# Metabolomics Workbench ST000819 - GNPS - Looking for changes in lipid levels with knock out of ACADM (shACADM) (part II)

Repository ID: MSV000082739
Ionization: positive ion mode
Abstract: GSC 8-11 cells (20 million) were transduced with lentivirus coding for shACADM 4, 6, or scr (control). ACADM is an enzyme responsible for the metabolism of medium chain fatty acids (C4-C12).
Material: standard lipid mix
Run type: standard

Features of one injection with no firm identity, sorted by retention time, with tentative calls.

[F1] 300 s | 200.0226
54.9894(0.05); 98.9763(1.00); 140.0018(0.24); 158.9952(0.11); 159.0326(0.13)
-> Likely calcium adduct ion: CaC6H10NO4+.

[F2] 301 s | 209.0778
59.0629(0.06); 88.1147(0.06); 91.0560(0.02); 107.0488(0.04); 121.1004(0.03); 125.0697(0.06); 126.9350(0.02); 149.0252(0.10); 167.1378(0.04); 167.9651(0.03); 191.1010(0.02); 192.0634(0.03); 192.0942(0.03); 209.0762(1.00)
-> Unknown.

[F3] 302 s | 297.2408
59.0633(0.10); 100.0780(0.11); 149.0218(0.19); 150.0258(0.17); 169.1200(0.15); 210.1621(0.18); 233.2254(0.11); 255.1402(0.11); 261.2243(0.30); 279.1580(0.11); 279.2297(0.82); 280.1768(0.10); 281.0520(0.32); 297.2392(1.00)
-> Mass differences fit H2O to 279.2297, CH2O2 + H2O to 233.2254.

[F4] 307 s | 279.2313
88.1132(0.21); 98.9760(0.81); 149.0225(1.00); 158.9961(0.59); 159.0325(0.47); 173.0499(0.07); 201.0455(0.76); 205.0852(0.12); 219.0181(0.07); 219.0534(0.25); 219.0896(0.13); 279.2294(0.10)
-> Best ion formula, uncertain: C18H31O2+. This ion alone may not settle the call. Some main peaks are unassigned, so the spectrum may be mixed.

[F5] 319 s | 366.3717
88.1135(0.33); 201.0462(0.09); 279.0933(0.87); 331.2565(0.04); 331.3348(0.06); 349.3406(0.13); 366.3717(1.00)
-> Best ion formula, uncertain: C24H48NO+. This scan alone may not settle the call.

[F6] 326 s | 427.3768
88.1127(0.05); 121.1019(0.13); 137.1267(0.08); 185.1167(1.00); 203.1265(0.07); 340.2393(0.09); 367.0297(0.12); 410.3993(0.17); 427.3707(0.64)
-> Tentative formulas, best first: C26H51O4+, score 0.75. If right, neutral C26H50O4, [M+H]+. Under C26H51O4+: fragments: 203.1265 C10H19O4+, 185.1167 C10H17O3+, 121.1019 C9H13+.

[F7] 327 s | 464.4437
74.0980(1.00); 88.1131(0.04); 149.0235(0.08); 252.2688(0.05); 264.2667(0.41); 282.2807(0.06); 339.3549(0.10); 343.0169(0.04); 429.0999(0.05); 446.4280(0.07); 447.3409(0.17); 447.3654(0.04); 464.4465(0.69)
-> Best ion formula, uncertain: C30H58NO2+. This ion alone may not settle the call.

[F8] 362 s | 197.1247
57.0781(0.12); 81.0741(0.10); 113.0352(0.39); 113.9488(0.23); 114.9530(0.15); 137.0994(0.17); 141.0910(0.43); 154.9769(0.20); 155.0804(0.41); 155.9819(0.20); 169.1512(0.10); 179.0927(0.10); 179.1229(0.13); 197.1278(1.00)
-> Unassigned.
